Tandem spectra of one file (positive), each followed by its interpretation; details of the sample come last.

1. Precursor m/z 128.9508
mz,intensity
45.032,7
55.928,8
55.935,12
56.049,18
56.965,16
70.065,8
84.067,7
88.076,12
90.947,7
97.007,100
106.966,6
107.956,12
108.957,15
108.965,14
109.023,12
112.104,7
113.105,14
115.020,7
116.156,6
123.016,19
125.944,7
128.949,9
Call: Best ion formula, uncertain: C2H3Cl2O2+. A better scan would help confirm this. Much of the strong signal is not assigned to this ion. Retention 142 s.

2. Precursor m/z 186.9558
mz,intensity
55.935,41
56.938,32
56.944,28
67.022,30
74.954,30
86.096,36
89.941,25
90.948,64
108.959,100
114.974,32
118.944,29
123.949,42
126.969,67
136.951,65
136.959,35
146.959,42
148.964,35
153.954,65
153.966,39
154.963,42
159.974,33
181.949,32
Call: Likely inorganic or metal-containing ion. Retention 135 s.

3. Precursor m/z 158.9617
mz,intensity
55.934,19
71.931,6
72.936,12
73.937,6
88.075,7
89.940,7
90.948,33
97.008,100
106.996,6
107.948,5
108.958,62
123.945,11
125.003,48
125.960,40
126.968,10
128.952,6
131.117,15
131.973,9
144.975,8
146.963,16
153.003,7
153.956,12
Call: Likely inorganic or metal-containing ion. Retention 140 s.

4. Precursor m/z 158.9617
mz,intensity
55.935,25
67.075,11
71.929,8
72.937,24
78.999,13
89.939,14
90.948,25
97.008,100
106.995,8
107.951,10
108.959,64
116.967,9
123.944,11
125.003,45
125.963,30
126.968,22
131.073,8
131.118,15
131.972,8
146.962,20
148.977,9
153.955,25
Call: Likely inorganic or metal-containing ion. Retention 141 s.

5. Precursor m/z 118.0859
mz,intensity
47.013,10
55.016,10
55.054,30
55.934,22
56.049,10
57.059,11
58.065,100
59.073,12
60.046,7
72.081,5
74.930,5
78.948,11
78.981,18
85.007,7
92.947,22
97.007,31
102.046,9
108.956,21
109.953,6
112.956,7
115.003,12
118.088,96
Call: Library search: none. No confident formula. Precursor loses C2H4O2 to 58.065. Fragments with one fitting formula: 72.081 C4H10N+, 58.065 C3H8N+, 56.049 C3H6N+, 55.054 C4H7+. Retention 145 s.

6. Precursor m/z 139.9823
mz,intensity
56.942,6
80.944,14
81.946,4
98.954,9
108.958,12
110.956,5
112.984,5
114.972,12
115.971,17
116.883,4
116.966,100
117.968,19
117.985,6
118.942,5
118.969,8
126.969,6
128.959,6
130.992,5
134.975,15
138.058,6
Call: Likely inorganic or metal-containing ion. Retention 133 s.

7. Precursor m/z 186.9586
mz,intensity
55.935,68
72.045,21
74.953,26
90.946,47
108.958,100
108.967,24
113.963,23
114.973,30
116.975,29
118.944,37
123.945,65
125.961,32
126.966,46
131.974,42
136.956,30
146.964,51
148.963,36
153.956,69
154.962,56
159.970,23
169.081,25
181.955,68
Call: Likely inorganic or metal-containing ion. Retention 137 s.

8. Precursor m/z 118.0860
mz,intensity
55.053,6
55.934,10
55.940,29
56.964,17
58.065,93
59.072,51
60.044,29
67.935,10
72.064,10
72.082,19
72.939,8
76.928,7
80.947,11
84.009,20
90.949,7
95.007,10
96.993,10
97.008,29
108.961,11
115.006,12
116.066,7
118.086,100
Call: Composition C5H12NO2+; not identified further. Retention 132 s.

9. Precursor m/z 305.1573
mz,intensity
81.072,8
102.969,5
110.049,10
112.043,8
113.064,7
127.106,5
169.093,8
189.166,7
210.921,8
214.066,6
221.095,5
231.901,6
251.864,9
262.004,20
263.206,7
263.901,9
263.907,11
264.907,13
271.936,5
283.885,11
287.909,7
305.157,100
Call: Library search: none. No confident formula. Retention 146 s.

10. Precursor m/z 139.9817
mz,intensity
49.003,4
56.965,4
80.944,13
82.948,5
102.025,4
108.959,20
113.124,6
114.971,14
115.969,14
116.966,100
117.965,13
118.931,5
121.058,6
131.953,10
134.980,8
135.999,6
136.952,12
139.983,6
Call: Likely inorganic or metal-containing ion. Retention 143 s.

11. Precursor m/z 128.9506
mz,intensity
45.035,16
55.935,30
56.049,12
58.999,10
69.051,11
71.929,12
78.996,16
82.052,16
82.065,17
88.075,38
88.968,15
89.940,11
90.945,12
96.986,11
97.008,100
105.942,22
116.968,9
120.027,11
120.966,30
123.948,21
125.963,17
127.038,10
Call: Best ion formula, uncertain: C2H3Cl2O2+. A better scan would help confirm this. Much of the strong signal is not assigned to this ion. Retention 148 s.

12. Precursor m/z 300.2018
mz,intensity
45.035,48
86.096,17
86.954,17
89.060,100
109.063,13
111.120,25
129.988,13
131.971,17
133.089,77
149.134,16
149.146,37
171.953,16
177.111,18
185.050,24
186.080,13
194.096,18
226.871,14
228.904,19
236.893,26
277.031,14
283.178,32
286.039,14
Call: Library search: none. No confident formula. Fragments with one fitting formula: 89.060 C4H9O2+, 86.096 C5H12N+. Possible markers: 89.060 (polyethylene glycol unit), 86.096 (leucine or isoleucine immonium). Retention 138 s.

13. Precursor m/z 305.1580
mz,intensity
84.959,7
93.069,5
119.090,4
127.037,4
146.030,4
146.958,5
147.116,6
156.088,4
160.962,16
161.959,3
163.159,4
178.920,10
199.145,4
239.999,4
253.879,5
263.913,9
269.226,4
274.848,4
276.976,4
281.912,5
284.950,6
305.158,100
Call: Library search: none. No confident formula. Fragments with one fitting formula: 147.116 C11H15+, 93.069 C7H9+. Retention 143 s.

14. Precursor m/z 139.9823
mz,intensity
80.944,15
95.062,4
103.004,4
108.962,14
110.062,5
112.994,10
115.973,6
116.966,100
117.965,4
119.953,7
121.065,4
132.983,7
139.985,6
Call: Likely inorganic or metal-containing ion. Retention 132 s.

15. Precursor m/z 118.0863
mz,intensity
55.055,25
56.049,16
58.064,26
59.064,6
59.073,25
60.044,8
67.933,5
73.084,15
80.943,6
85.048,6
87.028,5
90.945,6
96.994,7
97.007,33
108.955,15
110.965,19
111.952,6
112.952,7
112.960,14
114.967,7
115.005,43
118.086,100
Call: Composition C5H12NO2+; not identified further. Retention 143 s.

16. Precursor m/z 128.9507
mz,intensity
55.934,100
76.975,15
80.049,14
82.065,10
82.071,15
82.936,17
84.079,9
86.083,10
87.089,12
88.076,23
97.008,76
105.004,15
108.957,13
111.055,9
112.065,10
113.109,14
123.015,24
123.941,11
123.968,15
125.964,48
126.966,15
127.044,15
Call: Best ion formula, uncertain: C2H3Cl2O2+. A better scan would help confirm this. Much of the strong signal is not assigned to this ion. Retention 131 s.

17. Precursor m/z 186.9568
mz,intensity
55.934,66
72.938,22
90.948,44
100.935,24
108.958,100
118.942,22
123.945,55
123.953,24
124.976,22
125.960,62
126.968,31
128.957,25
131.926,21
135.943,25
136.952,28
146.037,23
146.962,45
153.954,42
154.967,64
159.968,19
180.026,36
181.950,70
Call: Likely inorganic or metal-containing ion. Retention 147 s.

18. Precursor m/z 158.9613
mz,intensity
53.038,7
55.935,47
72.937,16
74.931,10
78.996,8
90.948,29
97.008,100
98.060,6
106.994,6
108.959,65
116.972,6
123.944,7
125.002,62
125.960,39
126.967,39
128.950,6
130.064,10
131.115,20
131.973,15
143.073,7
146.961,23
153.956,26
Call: Likely inorganic or metal-containing ion. Retention 129 s.

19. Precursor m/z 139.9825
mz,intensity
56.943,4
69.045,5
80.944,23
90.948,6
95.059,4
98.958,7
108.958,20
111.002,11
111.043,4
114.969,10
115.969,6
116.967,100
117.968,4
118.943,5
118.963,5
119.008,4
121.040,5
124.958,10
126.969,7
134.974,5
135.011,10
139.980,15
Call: Likely inorganic or metal-containing ion. Retention 128 s.

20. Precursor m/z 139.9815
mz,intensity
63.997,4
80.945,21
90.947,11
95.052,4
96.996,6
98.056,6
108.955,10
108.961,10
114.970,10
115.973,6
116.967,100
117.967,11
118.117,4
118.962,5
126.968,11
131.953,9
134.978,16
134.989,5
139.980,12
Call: Likely inorganic or metal-containing ion. Retention 135 s.

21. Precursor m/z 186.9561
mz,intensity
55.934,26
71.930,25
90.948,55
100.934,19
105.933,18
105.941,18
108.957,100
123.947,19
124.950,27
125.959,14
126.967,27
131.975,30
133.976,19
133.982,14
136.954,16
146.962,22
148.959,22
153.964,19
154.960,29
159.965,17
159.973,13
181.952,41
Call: Likely inorganic or metal-containing ion. Retention 150 s.

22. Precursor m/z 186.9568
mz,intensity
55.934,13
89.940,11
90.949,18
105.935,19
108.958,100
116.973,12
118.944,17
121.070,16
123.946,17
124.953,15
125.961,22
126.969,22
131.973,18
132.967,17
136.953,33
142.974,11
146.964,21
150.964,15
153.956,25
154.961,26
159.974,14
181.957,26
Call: Likely inorganic or metal-containing ion. Retention 148 s.

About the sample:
Organism: Dictyotales
MS platform: UHPLC-ESI-MS qTof
Study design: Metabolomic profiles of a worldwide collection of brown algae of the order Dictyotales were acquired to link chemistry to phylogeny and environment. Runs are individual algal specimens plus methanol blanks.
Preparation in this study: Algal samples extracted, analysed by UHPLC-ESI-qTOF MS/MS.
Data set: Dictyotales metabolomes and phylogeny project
